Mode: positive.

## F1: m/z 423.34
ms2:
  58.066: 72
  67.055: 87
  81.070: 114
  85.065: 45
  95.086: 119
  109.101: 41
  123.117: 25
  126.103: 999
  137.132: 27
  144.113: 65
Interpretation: By mass alone: 144.113 C6H14N3O+, 126.103 C6H12N3+, 95.086 C7H11+, 81.070 C6H9+, 67.055 C5H7+, 58.066 C3H8N+. No formula scored well. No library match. Retention 312 s.

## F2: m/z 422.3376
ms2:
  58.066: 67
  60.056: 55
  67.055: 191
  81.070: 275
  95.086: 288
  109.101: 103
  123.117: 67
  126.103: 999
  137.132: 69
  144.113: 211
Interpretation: By mass alone: 144.113 C6H14N3O+, 137.132 C10H17+, 126.103 C6H12N3+, 123.117 C9H15+, 109.101 C8H13+, 95.086 C7H11+, 81.070 C6H9+, 67.055 C5H7+. No formula scored well. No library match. Retention 306 s.

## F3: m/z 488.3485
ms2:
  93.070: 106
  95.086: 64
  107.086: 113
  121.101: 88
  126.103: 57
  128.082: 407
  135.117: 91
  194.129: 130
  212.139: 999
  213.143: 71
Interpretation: By mass alone: 135.117 C10H15+, 128.082 C5H10N3O+, 126.103 C6H12N3+, 121.101 C9H13+, 107.086 C8H11+, 95.086 C7H11+, 93.070 C7H9+. No formula scored well. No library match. Retention 312 s.

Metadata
Organism: Euphorbiaceae
Acquired on: Q-Exactive Plus
Preparation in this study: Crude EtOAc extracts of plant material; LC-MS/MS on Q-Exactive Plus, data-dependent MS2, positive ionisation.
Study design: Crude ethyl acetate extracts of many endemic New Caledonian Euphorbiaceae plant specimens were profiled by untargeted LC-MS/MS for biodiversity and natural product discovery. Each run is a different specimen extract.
Material: plant crude extract
Method: Q-Exactive Plus, ddMS2, positive mode
Setting: New Caledonia
Extract: ethyl acetate
Project: New Caledonian Euphorbiaceae part2
